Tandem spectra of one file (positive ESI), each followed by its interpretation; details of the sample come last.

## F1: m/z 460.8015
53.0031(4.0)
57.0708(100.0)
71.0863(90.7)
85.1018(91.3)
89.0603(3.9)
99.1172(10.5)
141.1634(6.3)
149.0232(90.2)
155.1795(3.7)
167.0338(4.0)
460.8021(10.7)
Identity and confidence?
Low-mass fragments fit 99.1172 C7H15+, 85.1018 C6H13+. Formula: undetermined. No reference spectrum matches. Observed at 41.9 min.

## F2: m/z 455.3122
57.0708(9.0) "C4H9+"
71.0861(6.9) "C5H11+"
72.9207(6.2)
89.0602(25.4)
120.9027(6.0)
133.0859(13.9)
184.9512(6.4)
447.0406(7.8)
455.3123(100.0) "C27H44NaO4+ (precursor)"
Which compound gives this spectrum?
[M+Na]+ of C27H44O4; a weak lead is CCCCCCCCCCOC(=O)c1ccccc1C(=O)OCCC(C)CC(C)(C)C or something close to it. Likely class: Benzene and substituted derivatives. Another ion of the same compound would help confirm this. (p = 0.52). Observed at 42.0 min.

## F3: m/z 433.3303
53.0031(3.1)
57.0708(69.6) "C4H9+"
71.0863(100.0) "C5H11+"
85.1017(73.4) "C6H13+"
99.1172(3.5)
127.1481(4.0) "C9H19+"
141.1634(4.3) "C10H21+"
149.0231(96.4) "C8H5O3+"
167.0341(3.4)
What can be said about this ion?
Likely formula C27H44O4 ([M+H]+, ion C27H45O4+). Likely class: Benzene and substituted derivatives. (p = 0.92). Observed at 42.1 min.
Chance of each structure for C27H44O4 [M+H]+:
- 0.14 CC(C)CCCCCCCOC(=O)c1ccccc1C(=O)OCCCCCCC(C)C
- 0.09 2-O-decyl 1-O-nonyl benzene-1,2-dicarboxylate, CCCCCCCCCCOC(=O)c1ccccc1C(=O)OCCCCCCCCC
- 0.77 none of these

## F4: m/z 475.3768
57.0708(81.4) "C4H9+"
71.0863(66.0) "C5H11+"
85.1018(75.0) "C6H13+"
92.0099(7.4)
99.1172(6.7) "C7H15+"
124.1620(3.4)
149.0231(100.0) "C8H5O3+"
167.0333(10.3)
277.8016(3.5)
321.2067(4.0)
456.5475(3.4)
What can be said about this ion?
Likely formula C30H50O4 ([M+H]+, ion C30H51O4+). Likely class: Benzene and substituted derivatives. (p = 0.88). Observed at 42.1 min.
Chance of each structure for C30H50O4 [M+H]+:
- 0.15 bis(9-methyldecyl) benzene-1,2-dicarboxylate, CC(C)CCCCCCCCOC(=O)c1ccccc1C(=O)OCCCCCCCCC(C)C
- 0.07 Diundecyl phthalate, CCCCCCCCCCCOC(=O)c1ccccc1C(=O)OCCCCCCCCCCC
- 0.05 bis(3,7,7-trimethyloctyl) benzene-1,2-dicarboxylate, CC(CCCC(C)(C)C)CCOC(=O)c1ccccc1C(=O)OCCC(C)CCCC(C)(C)C
- 0.73 none of these

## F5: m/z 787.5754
57.0708(23.5) "C4H9+"
71.0863(28.1) "C5H11+"
73.0654(9.0) "C4H9O+"
83.0861(5.5) "C6H11+"
85.1017(18.6) "C6H13+"
87.0445(11.5) "C4H7O2+"
89.0602(100.0) "C4H9O2+"
97.1017(5.8) "C7H13+"
117.0914(7.6) "C6H13O2+"
117.9407(5.6)
133.0856(41.3) "C6H13O3+"
139.1588(6.8)
156.0031(5.3)
177.1119(16.0) "C8H17O4+"
329.3047(7.9)
422.4774(5.8)
What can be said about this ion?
[M+H]+ of C40H82O14; a weak lead is CCCCCCCCCCCCCCOCCOCCOCCOCCOCCOCCOCCOCCOCCOCCOCCOCCOCCO or something close to it. Likely class: Organooxygen compounds. (p = 0.52). Observed at 42.1 min.
Chance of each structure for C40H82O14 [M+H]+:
- 0.41 CCCCCCCCCCCCCCOCCOCCOCCOCCOCCOCCOCCOCCOCCOCCOCCOCCOCCO
- 0.59 none of these

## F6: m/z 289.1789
53.0030(4.3) "C3HO+"
53.9292(3.4)
57.0708(100.0) "C4H9+"
71.0863(83.0) "C5H11+"
85.1018(58.1) "C6H13+"
95.0861(5.1) "C7H11+"
100.1226(4.3)
129.9840(3.8)
149.0233(34.0) "C8H5O3+"
154.0501(3.9)
263.8903(4.3)
Which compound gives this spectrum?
Ion formula probably C18H25O3+. This scan alone may not settle the call. (p = 0.75). Observed at 42.1 min.

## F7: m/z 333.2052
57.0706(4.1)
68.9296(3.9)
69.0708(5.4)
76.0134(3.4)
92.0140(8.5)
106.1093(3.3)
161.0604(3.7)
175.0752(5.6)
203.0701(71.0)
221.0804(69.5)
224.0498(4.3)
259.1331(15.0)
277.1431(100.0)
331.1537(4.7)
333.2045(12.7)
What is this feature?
Ion formula C20H29O4+; adduct and structure open. Observed at 42.1 min.

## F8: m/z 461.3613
57.0708(100.0) "C4H9+"
71.0863(95.0) "C5H11+"
85.1018(97.1) "C6H13+"
99.1172(9.5) "C7H15+"
141.1634(3.4)
149.0232(93.2) "C8H5O3+"
Identity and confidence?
[M+H]+ of C29H48O4; a weak lead is CC(C)CCCCCCCCOC(=O)c1ccccc1C(=O)OCCCCCCCC(C)C or something close to it. Likely class: Benzene and substituted derivatives. (p = 0.51). Observed at 42.1 min.
Chance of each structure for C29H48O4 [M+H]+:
- 0.16 CC(C)CCCCCCCCOC(=O)c1ccccc1C(=O)OCCCCCCCC(C)C
- 0.08 1-O-decyl 2-O-undecyl benzene-1,2-dicarboxylate, CCCCCCCCCCCOC(=O)c1ccccc1C(=O)OCCCCCCCCCC
- 0.05 CC(C)CCCCCCCCCCOC(=O)c1ccccc1C(=O)OCCCCCC(C)C
- 0.04 1-O-decyl 2-O-(9-methyldecyl) benzene-1,2-dicarboxylate, CCCCCCCCCCOC(=O)c1ccccc1C(=O)OCCCCCCCCC(C)C
- 0.03 2-O-(8-methylnonyl) 1-O-undecyl benzene-1,2-dicarboxylate, CCCCCCCCCCCOC(=O)c1ccccc1C(=O)OCCCCCCCC(C)C
- 0.64 none of these

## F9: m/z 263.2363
57.0708(9.5) "C4H9+"
67.0550(30.7) "C5H7+"
69.0707(8.6) "C5H9+"
81.0705(48.2) "C6H9+"
83.0861(9.6) "C6H11+"
93.0704(14.2) "C7H9+"
95.0860(51.9) "C7H11+"
107.0859(9.7) "C8H11+"
109.1015(32.2) "C8H13+"
119.0857(10.8) "C9H11+"
121.1013(15.0) "C9H13+"
123.1169(16.3) "C9H15+"
133.1011(14.0) "C10H13+"
135.1168(11.9) "C10H15+"
147.1168(14.7) "C11H15+"
149.1326(10.3) "C11H17+"
161.1323(12.6) "C12H17+"
163.1480(9.6) "C12H19+"
165.1638(8.9) "C12H21+"
175.1480(9.5) "C13H19+"
245.2261(56.1)
263.2365(100.0) "C18H31O+ (precursor)"
Identity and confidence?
Ion formula C18H31O+; adduct and structure open. Likely class: Fatty Acyls. (p = 1.00). Observed at 42.1 min.

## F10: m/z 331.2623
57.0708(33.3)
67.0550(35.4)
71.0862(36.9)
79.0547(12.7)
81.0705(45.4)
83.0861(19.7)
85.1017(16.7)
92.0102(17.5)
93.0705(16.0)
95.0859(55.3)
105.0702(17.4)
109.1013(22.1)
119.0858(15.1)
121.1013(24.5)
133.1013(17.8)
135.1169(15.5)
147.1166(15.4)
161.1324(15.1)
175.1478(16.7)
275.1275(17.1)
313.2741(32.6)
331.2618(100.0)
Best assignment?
Low-mass fragments fit 135.1169 C10H15+, 133.1013 C10H13+, 121.1013 C9H13+, 119.0858 C9H11+, 109.1013 C8H13+, 105.0702 C8H9+, 95.0859 C7H11+, 93.0705 C7H9+, 85.1017 C6H13+, 83.0861 C6H11+, 81.0705 C6H9+, 79.0547 C6H7+, 71.0862 C5H11+. Formula candidates: C22H35O2+ 0.48. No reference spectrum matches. Observed at 42.2 min.

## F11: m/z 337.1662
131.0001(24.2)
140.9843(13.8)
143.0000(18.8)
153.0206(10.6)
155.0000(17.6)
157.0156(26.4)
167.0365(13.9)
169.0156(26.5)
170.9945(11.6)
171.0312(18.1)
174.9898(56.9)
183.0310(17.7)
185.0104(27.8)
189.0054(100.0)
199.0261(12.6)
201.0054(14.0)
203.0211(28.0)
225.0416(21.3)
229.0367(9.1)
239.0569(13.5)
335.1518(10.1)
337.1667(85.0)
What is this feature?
Reads as metal adduct ion. (p = 0.88). Observed at 42.2 min.

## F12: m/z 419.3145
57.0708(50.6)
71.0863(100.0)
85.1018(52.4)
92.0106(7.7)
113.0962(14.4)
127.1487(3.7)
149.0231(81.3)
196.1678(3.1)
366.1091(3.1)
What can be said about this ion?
Low-mass fragments fit 113.0962 C7H13O+, 85.1018 C6H13+. Formula: undetermined. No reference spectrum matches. Observed at 42.2 min.

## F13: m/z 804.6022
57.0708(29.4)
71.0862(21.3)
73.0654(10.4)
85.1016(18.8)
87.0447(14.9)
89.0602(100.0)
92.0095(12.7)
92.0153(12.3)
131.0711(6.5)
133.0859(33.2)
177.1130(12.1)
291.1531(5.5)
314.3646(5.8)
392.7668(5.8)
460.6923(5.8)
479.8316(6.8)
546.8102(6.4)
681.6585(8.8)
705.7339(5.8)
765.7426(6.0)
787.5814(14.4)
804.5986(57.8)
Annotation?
Low-mass fragments fit 133.0859 C6H13O3+, 131.0711 C6H11O3+, 89.0602 C4H9O2+, 87.0447 C4H7O2+, 85.1016 C6H13+, 73.0654 C4H9O+, 71.0862 C5H11+. Often a marker: 133.0859 (polyethylene glycol unit), 89.0602 (polyethylene glycol unit); isomers are possible. Formula: undetermined. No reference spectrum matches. Observed at 42.3 min.

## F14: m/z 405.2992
57.0708(100.0) "C4H9+"
71.0862(46.7) "C5H11+"
85.1018(39.4) "C6H13+"
89.0602(8.4)
99.0809(21.4) "C6H11O+"
107.0758(5.7)
149.0233(91.6) "C8H5O3+"
171.1378(7.2) "C10H19O2+"
182.9963(5.2)
400.7028(5.4)
Which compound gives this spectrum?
Likely formula C25H40O4 ([M+H]+, ion C25H41O4+). Likely class: Benzene and substituted derivatives. (p = 0.96). Observed at 42.3 min.
Chance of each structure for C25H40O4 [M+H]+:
- 0.20 1-O-heptyl 2-O-(8-methylnonyl) benzene-1,2-dicarboxylate, CCCCCCCOC(=O)c1ccccc1C(=O)OCCCCCCCC(C)C
- 0.10 CC(C)CCCCCCCOC(=O)c1ccccc1C(=O)OCCCCC(C)C (in silico)
- 0.05 CC(C)CCCCCCOC(=O)c1ccccc1C(=O)OCCCCCC(C)C
- 0.04 CCCCCCCCCCOC(=O)c1ccccc1C(=O)OC(C(C)C)C(C)C
- 0.61 none of these

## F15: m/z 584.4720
57.0708(14.1) "C4H9+"
71.0863(21.3) "C5H11+"
78.0175(7.3)
85.1018(17.0) "C6H13+"
87.0444(9.8) "C4H7O2+"
89.0602(100.0) "C4H9O2+"
107.0706(6.4) "C4H11O3+"
133.0857(54.4) "C6H13O3+"
136.9400(6.0)
177.1124(12.0) "C8H17O4+"
371.2273(26.6)
440.2323(6.7)
567.4456(22.6)
584.4713(24.0) "C30H66NO9+ (precursor)"
Best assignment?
[M+NH4]+ of C30H62O9; a weak lead is CCCCCCCCCCCCCCOCCOCCOCCOCCOCCOCCOCCOCCO or something close to it. Likely class: Organooxygen compounds. (p = 0.52). Observed at 42.3 min.
Chance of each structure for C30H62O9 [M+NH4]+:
- 0.41 CCCCCCCCCCCCCCOCCOCCOCCOCCOCCOCCOCCOCCO
- 0.59 none of these

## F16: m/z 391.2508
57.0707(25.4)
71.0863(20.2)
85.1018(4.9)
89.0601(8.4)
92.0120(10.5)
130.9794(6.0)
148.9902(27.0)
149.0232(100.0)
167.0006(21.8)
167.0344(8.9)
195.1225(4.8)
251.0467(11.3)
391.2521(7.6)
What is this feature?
Ion formula probably C20H39O5S+. This spectrum alone may not be enough to confirm it. Observed at 42.3 min.

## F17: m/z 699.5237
57.0708(38.3) "C4H9+"
71.0863(29.2) "C5H11+"
73.0655(15.0) "C4H9O+"
85.0971(4.6)
85.1018(23.3) "C6H13+"
87.0448(11.6) "C4H7O2+"
89.0602(100.0) "C4H9O2+"
92.0101(6.8)
107.0705(7.0) "C4H11O3+"
133.0860(39.3) "C6H13O3+"
177.1122(9.5) "C8H17O4+"
189.9855(5.6)
209.9186(5.6)
285.2795(9.6) "C18H37O2+"
450.6925(6.6)
472.3182(5.7)
481.1481(6.4)
520.1403(5.6)
681.7178(6.5)
699.5281(10.2) "C36H75O12+ (precursor)"
Identity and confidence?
[M+H]+ of C36H74O12; a weak lead is CCCCCCCCCCCCCCOCCOCCOCCOCCOCCOCCOCCOCCOCCOCCOCCO or something close to it. Likely class: Organooxygen compounds. (p = 0.51). Observed at 42.4 min.
Chance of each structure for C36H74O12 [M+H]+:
- 0.51 CCCCCCCCCCCCCCOCCOCCOCCOCCOCCOCCOCCOCCOCCOCCOCCO
- 0.04 CCCCCCCCCCCCOCCCCOCCOCCOCCOCCOCCOCCOCCOCCOCCOCCO
- 0.45 none of these

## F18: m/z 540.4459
57.0707(26.2) "C4H9+"
71.0861(19.9) "C5H11+"
85.1019(15.2) "C6H13+"
89.0602(100.0)
93.0230(7.2)
133.0857(49.9)
151.0714(7.5)
177.1120(10.8)
233.2207(7.4)
301.0530(8.4)
327.2003(32.3)
400.8717(8.5)
523.4203(35.9) "C28H59O8+"
540.4438(33.3) "C28H62NO8+ (precursor)"
Annotation?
[M+NH4]+ of C28H58O8; a weak lead is CCCCCCCCCCCCCCOCCOCCOCCOCCOCCOCCOCCO or something close to it. Likely class: Organooxygen compounds. (p = 0.58). Observed at 42.4 min.
Chance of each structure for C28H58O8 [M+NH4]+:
- 0.58 CCCCCCCCCCCCCCOCCOCCOCCOCCOCCOCCOCCO
- 0.42 none of these

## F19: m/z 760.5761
57.0708(27.5) "C4H9+"
69.0707(5.0) "C5H9+"
71.0863(32.4) "C5H11+"
73.0655(7.3) "C4H9O+"
85.1019(20.9) "C6H13+"
87.0445(9.3) "C4H7O2+"
89.0602(100.0) "C4H9O2+"
92.0120(4.1)
97.1020(3.9)
107.0708(4.2) "C4H11O3+"
117.0913(9.6) "C6H13O2+"
133.0859(35.4) "C6H13O3+"
177.1117(8.5) "C8H17O4+"
681.7062(4.6)
743.5472(9.5)
760.5775(33.6) "C38H82NO13+ (precursor)"
Identity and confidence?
[M+NH4]+ of C38H78O13; a weak lead is CCCCCCCCCCCCCCOCCOCCOCCOCCOCCOCCOCCOCCOCCOCCOCCOCCO or something close to it. Likely class: Organooxygen compounds. (p = 0.52). Observed at 42.4 min.
Chance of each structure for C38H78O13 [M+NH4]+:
- 0.52 CCCCCCCCCCCCCCOCCOCCOCCOCCOCCOCCOCCOCCOCCOCCOCCOCCO
- 0.48 none of these

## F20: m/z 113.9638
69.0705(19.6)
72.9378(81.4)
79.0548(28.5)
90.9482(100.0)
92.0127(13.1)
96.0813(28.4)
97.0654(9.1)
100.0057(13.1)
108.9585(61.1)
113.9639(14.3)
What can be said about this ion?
Probably not a sample metabolite as such: iron adduct ion, FeC2H4NO+. (p = 0.97). Observed at 42.4 min.

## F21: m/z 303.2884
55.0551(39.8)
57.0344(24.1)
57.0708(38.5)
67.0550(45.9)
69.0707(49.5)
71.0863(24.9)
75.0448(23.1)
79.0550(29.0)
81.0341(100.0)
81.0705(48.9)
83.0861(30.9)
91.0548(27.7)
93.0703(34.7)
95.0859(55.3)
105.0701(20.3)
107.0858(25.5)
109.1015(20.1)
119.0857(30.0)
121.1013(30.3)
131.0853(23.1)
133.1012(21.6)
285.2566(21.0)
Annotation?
Low-mass fragments fit 95.0859 C7H11+, 93.0703 C7H9+, 91.0548 C7H7+, 83.0861 C6H11+, 81.0705 C6H9+, 81.0341 C5H5O+, 79.0550 C6H7+, 71.0863 C5H11+. Often a marker: 91.0548 (benzyl or tropylium); isomers are possible. Formula: undetermined. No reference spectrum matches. Observed at 42.5 min.

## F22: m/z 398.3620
49.9991(5.2)
69.0708(10.7) "C5H9+"
81.0341(8.1) "C5H5O+"
81.0704(10.1) "C6H9+"
95.0861(7.4) "C7H11+"
98.0969(90.2) "C6H12N+"
116.1071(79.3) "C6H14NO+"
121.1020(6.1) "C9H13+"
134.1172(100.0) "C6H16NO2+"
176.1162(5.9)
303.2683(12.7) "C21H35O+"
380.3520(64.3)
382.9086(6.5)
398.3624(62.6) "C24H48NO3+ (precursor)"
What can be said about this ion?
A weak lead: FA 18:1 amide of diisopropanolamine, C24H47NO3, [M+H]+. (p = 0.66). Observed at 42.5 min.

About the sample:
Instrument: Q Exactive
This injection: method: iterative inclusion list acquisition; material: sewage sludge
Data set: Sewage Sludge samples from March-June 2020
